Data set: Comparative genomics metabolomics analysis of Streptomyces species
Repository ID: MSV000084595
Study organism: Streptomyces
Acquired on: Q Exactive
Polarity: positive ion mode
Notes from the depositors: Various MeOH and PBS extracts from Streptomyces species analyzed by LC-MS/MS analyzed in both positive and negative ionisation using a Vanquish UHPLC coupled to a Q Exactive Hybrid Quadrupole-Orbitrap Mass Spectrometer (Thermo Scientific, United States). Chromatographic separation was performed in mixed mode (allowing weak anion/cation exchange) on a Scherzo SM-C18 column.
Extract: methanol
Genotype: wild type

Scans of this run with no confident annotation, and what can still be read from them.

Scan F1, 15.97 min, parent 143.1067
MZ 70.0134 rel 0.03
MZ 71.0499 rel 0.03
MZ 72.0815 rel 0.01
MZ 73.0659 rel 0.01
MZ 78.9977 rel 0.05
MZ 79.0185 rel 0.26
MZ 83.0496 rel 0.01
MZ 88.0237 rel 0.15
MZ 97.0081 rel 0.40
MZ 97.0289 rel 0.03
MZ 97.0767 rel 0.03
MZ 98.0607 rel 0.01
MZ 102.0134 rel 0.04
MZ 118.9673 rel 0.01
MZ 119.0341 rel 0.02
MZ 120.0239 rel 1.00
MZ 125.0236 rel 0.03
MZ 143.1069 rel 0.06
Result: Ion formula probably C8H15O2+. The call may need more than this one scan. Much of the strong signal is not assigned to this ion.

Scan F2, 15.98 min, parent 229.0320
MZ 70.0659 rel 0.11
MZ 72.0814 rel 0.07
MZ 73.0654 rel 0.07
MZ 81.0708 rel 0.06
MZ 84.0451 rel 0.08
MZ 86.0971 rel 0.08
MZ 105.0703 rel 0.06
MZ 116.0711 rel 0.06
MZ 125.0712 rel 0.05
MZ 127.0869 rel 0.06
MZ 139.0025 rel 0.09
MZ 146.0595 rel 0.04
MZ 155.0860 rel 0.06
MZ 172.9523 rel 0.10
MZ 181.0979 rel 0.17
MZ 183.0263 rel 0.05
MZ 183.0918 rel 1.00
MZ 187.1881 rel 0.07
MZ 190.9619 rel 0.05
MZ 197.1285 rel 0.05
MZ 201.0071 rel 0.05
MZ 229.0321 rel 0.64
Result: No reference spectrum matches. Formula: undetermined. Small ions: 73.0654 C4H9O+.

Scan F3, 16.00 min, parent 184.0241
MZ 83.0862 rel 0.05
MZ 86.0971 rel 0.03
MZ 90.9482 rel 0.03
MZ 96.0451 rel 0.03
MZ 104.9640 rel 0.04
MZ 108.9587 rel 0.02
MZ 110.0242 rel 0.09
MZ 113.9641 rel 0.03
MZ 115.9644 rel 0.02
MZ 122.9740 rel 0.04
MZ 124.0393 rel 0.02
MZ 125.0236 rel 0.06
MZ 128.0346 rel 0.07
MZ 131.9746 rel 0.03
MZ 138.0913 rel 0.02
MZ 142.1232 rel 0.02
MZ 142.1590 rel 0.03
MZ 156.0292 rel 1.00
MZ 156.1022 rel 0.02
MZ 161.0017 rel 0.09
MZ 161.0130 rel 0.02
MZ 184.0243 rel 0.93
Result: Ion formula probably C7H6NO5+. The call may need more than this one scan. Estimated probability 0.83.
Fragment ions: 110.0242 = C5H4NO2+ (C2H2O3 lost); 125.0236 = C6H5O3+ (CHNO2 lost); 128.0346 = C5H6NO3+ (C2O2 lost); 156.0292 = C6H6NO4+ (CO lost); 184.0243 = C7H6NO5+ precursor
Candidates for C7H5NO5 [M+H]+, with the chance of each: Chelidamic acid, O=C(O)c1cc(=O)cc(C(=O)O)[nH]1, p=0.17; 6-formyloxy-4-oxo-1H-pyridine-2-carboxylic acid, O=COc1cc(=O)cc(C(=O)O)[nH]1, p=0.03; Enaminomycin A, NC1=C(C(=O)O)C(=O)C2OC2C1=O, p=0.03; something else, p=0.77
